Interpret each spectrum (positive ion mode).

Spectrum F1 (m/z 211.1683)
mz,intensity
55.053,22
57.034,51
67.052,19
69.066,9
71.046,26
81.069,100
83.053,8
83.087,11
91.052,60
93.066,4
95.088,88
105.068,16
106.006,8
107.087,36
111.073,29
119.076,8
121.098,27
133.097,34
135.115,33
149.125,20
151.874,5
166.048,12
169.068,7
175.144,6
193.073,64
Best ion formula, uncertain: C13H23O2+. A better scan would help confirm this. Some main peaks are unassigned, so the spectrum may be mixed. Retention time: 20.0 min.

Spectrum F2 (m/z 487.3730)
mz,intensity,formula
81.069,33,C6H9+
95.085,5,C7H11+
99.080,13,C6H11O+
123.110,3,
139.112,8,C9H15O+
162.087,4,
163.147,19,C12H19+
173.131,6,C13H17+
180.175,33,C12H22N+
181.158,10,C12H21O+
190.153,6,
191.144,5,C13H19O+
202.972,6,
208.167,100,C13H22NO+
209.077,5,C6H13N2O6+
226.184,54,
231.158,12,C12H23O4+
271.069,6,
Best ion formula, uncertain: C26H51N2O6+. Retention time: 20.0 min.
Structure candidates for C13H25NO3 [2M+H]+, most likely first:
13-amino-13-oxotridecanoic acid, NC(=O)CCCCCCCCCCCC(=O)O (in silico), p=0.18
none of these, p=0.82

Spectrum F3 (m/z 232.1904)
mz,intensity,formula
55.056,53,C4H7+
57.039,19,
59.035,10,
69.069,51,C5H9+
71.088,8,
72.046,100,C3H6NO+
81.069,82,C6H9+
83.082,16,
93.069,15,C7H9+
95.083,11,
97.066,17,C6H9O+
97.105,3,
98.070,20,
100.072,18,
107.082,42,
128.103,29,
149.151,14,
C12H26NO3+; most likely C12H25NO3 as [M+H]+. No structure assigned. Retention time: 20.2 min.

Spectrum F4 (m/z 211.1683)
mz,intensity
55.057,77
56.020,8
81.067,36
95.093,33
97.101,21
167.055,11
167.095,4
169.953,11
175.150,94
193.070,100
Best ion formula, uncertain: C13H23O2+. A better scan would help confirm this. Retention time: 20.2 min.

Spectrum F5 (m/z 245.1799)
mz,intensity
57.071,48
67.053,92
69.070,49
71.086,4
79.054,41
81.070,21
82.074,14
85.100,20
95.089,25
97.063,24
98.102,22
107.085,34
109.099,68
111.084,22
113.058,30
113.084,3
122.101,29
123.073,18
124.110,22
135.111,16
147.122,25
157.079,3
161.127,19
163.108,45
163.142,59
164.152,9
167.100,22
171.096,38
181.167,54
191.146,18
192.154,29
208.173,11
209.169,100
Neutral losses: 3 H2O to 191.146. Small ions: 163.142 C7H19N2O2+, 135.111 C5H15N2O2+, 69.070 C5H9+, 57.071 C4H9+. Formula: undetermined. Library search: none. Retention time: 20.3 min.

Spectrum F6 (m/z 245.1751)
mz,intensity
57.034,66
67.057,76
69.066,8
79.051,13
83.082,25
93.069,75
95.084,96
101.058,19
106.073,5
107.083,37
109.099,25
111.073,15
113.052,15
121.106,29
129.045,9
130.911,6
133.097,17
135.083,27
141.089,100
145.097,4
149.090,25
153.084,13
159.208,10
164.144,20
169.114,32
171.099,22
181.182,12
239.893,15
Best ion formula, uncertain: C13H25O4+. Some main peaks are unassigned, so the spectrum may be mixed. Retention time: 20.4 min.

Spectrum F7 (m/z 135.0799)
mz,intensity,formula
91.055,17,C7H7+ loss of C2H4O
93.119,4,
107.085,100,C8H11+ loss of CO
C9H11O+; most likely C9H10O as [M+H]+. No structure assigned. Class: Benzene and substituted derivatives. Retention time: 20.4 min.
Structure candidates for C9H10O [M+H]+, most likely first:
2,4-Dimethylbenzaldehyde, Cc1ccc(C=O)c(C)c1, p=0.23
3,4-Dimethylbenzaldehyde, Cc1ccc(C=O)cc1C, p=0.17
3,5-Dimethylbenzaldehyde, Cc1cc(C)cc(C=O)c1, p=0.05
2,5-dimethylbenzaldehyde, Cc1ccc(C)c(C=O)c1, p=0.03
none of these, p=0.52

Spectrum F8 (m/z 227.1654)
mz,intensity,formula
81.063,33,
83.048,67,C5H7O+
83.079,30,
91.051,13,
97.065,100,C6H9O+
105.067,6,
107.079,28,
109.101,18,C8H13+
117.081,11,
119.081,24,
123.076,14,
123.102,6,
137.097,14,C9H13O+ loss of C4H10O2
149.093,10,
149.128,25,
167.144,36,C11H19O+ loss of C2H4O2
173.147,17,
191.135,18,
209.151,31,C13H21O2+ loss of H2O
Best ion formula, uncertain: C13H23O3+. Retention time: 20.6 min.
Structure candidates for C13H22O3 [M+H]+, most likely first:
CCOC1(C)OCC2C1CC(=O)CC2(C)C, p=0.12
CC(=O)OC(C)(C)C1(C)CCC(C)=C(C)O1, p=0.05
none of these, p=0.83

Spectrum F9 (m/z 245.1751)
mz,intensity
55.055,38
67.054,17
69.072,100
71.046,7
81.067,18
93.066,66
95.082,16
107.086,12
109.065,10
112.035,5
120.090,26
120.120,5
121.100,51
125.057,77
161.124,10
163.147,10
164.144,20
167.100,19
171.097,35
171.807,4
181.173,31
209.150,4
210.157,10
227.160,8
Best ion formula, uncertain: C13H25O4+. Some main peaks are unassigned, so the spectrum may be mixed. Retention time: 20.6 min.

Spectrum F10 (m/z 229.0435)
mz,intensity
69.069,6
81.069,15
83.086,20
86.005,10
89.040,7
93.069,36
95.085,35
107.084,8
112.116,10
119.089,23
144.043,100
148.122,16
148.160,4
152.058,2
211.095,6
[M+H]+ of C12H8N2OS, probably Indothiazinone, O=C(c1nccs1)c1c[nH]c2ccccc12. Retention time: 20.6 min.

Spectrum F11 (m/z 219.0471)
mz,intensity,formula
77.039,100,C6H5+ phenyl
78.043,17,
140.998,16,
219.044,5,precursor
[M+H]+ of C12H10O2S, probably Diphenylsulfone, O=S(=O)(c1ccccc1)c1ccccc1. Retention time: 20.8 min.
Structure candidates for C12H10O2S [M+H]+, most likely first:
Diphenylsulfone, O=S(=O)(c1ccccc1)c1ccccc1, p=0.83
O=S(=O)(C=C1C=CC=C1)C=C1C=CC=C1, p=0.04
none of these, p=0.13

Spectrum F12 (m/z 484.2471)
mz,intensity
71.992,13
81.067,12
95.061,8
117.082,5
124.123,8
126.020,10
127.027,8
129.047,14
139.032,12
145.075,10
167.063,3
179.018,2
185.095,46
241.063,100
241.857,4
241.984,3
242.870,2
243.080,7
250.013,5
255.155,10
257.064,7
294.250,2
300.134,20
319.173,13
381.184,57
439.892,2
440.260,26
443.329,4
Neutral losses: CO2 to 440.260. Small ions: 95.061 C5H7N2+. Formula: undetermined. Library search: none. Retention time: 21.6 min.

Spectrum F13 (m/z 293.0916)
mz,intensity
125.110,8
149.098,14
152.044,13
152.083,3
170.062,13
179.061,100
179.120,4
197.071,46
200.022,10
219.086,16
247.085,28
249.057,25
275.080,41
Neutral losses: H2O to 275.080, CH2O2 to 247.085. Formula: undetermined. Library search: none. Retention time: 21.7 min.

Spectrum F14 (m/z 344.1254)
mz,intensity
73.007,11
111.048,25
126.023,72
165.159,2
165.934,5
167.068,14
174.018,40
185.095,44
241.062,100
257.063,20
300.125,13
Formula candidates: C15H20F2N3O2S+ (93% of fragment height). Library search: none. Retention time: 21.7 min.

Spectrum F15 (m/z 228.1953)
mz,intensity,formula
55.053,62,C4H7+
57.068,25,C4H9+
58.063,11,C3H8N+
67.055,8,C5H7+
69.070,26,C5H9+
71.047,22,C4H7O+
81.071,56,C6H9+
83.087,50,C6H11+
93.068,14,C7H9+
95.083,100,
97.098,43,
98.004,11,
109.101,36,C8H13+
123.079,12,C8H11O+
123.127,18,
124.110,9,C8H14N+
147.119,22,
175.153,3,
193.157,22,C13H21O+ loss of H2O + NH3
C13H26NO2+; most likely C13H25NO2 as [M+H]+. No structure assigned. Retention time: 21.7 min.

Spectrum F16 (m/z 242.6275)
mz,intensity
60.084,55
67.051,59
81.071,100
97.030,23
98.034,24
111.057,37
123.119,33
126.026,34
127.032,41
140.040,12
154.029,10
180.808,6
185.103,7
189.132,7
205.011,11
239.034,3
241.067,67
Formula: undetermined. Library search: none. Retention time: 21.7 min.

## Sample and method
Organism: Streptomyces sp.
MS platform: 6530A Q-TOF LC/MS
Study design: Extracts of environmental Streptomyces and Nocardia actinobacterial isolates from Mexico were profiled by LC-MS/MS for natural products discovery. The design is a survey of isolates without treatment groups.
Latitude and longitude as deposited: 26.59 N, 102.03 W
Study: Mexican Actinobacterial Isolates
